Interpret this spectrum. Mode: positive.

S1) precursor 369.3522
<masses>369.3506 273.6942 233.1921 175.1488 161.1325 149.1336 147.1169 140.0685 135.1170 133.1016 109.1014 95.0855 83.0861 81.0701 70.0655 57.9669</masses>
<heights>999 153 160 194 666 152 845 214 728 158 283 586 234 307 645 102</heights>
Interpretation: Low-mass fragments fit 161.1325 C12H17+, 147.1169 C11H15+, 135.1170 C10H15+, 109.1014 C8H13+, 95.0855 C7H11+, 83.0861 C6H11+, 81.0701 C6H9+, 70.0655 C4H8N+. Commonly read as 70.0655 (proline immonium), though other structures fit. Retention 1.6 min.

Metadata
Organism or sample type: Homo sapiens
Mass spectrometer: Q Exactive
Study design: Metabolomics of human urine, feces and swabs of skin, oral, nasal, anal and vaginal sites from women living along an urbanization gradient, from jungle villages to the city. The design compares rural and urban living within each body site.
Method: C18 positive ESI, Q Exactive
Extract: ethanol-water (9:1)
Material: oral cavity
Clinical group: healthy
Dataset: Amerindians UrbanizationGradient
